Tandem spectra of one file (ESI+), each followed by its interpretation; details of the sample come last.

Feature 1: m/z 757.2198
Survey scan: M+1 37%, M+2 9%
610.919 (3), 594.943 (21), 576.983 (1), 559.168 (2), 449.099 (5), 433.027 (100), 287.099 (81, C9H19O10+)
-> Ion formula probably C33H41O20+. This scan alone may not settle the call. (p = 0.72). Retention time: 1752 s. CE 35.

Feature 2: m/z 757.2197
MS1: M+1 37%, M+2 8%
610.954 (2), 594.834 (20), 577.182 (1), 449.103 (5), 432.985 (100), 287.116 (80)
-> Ion formula probably C33H41O20+. This scan alone may not settle the call. Much of the strong signal is not assigned to this ion. Retention time: 1753 s. CE 35.

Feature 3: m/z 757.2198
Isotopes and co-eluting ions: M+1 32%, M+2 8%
610.970 (3), 594.842 (20), 577.009 (1), 449.198 (4), 433.042 (100), 287.089 (85, C16H15O5+)
-> Ion formula probably C33H41O20+. This scan alone may not settle the call. (p = 0.81). Retention time: 1754 s. CE 35.

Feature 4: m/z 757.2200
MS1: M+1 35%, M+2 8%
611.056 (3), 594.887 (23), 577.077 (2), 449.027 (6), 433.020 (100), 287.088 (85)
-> Ion formula probably C33H41O20+. This scan alone may not settle the call. Much of the strong signal is not assigned to this ion. Retention time: 1755 s. CE 35.

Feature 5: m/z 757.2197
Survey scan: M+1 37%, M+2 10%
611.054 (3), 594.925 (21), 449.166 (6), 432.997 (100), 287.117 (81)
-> Ion formula probably C33H41O20+. This scan alone may not settle the call. Much of the strong signal is not assigned to this ion. Retention time: 1756 s. CE 35.

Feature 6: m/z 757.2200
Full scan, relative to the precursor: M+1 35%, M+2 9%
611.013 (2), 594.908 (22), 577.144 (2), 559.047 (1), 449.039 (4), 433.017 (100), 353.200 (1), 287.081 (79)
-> Ion formula probably C33H41O20+. This scan alone may not settle the call. Much of the strong signal is not assigned to this ion. Retention time: 1757 s. CE 35.

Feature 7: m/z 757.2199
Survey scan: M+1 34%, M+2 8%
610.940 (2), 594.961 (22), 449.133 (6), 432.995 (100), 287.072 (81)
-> Ion formula probably C33H41O20+. This scan alone may not settle the call. Much of the strong signal is not assigned to this ion. Retention time: 1758 s. CE 35.

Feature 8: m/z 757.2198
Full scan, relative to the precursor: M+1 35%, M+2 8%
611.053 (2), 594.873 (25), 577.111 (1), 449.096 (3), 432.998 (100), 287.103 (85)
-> Ion formula probably C33H41O20+. This scan alone may not settle the call. Much of the strong signal is not assigned to this ion. Retention time: 1758 s. CE 35.

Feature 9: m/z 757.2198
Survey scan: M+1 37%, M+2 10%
610.978 (2), 594.831 (27), 449.111 (4), 432.941 (100, C9H5O20+), 287.112 (81, C13H19O7+)
-> Ion formula probably C33H41O20+. This scan alone may not settle the call. (p = 0.72). Retention time: 1759 s. CE 35.

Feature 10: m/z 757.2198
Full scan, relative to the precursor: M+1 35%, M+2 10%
611.083 (2), 595.913 (4), 594.870 (34), 449.016 (2), 433.993 (10), 433.022 (100, C15H13O15+), 288.096 (5), 287.062 (69, C8H15O11+)
-> Ion formula probably C33H41O20+. This scan alone may not settle the call. (p = 0.72). Retention time: 1760 s. CE 35.

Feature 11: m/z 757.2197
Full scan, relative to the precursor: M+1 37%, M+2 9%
596.018 (3), 594.836 (32), 449.120 (1), 434.067 (9), 433.012 (100, C11H13O18+), 288.128 (5), 287.092 (62, C16H15O5+)
-> Ion formula probably C33H41O20+. This scan alone may not settle the call. (p = 0.81). Retention time: 1761 s. CE 35.

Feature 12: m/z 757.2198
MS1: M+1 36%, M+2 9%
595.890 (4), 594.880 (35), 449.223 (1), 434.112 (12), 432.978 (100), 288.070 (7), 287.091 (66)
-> Ion formula probably C33H41O20+. This scan alone may not settle the call. Much of the strong signal is not assigned to this ion. Retention time: 1762 s. CE 35.

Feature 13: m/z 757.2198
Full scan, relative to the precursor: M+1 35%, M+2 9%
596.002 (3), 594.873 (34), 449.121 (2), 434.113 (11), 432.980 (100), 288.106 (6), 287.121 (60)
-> Ion formula probably C33H41O20+. This scan alone may not settle the call. Much of the strong signal is not assigned to this ion. Retention time: 1763 s. CE 35.

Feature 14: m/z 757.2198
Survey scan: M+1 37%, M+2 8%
595.959 (4), 594.831 (35), 448.996 (1), 434.070 (12), 432.956 (100), 288.115 (7), 287.078 (65, C12H15O8+)
-> Ion formula probably C33H41O20+. This scan alone may not settle the call. (p = 0.69). Retention time: 1764 s. CE 35.

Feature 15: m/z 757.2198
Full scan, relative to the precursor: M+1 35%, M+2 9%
595.975 (3), 594.890 (33), 449.123 (2), 434.025 (7), 433.045 (100, C12H17O17+), 288.102 (4), 287.079 (60)
-> Ion formula probably C33H41O20+. This scan alone may not settle the call. (p = 0.69). Retention time: 1766 s. CE 35.

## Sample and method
Listed for the study as a whole: Lotus japonicus, blank sample
Mass spectrometer: LTQ-FT (Thermo Fisher Scientific)
Sample: ecotype: MG-20; organism: Lotus japonicus; tissue: flower
Dataset: Lotus japonicus flower metabolite analysis
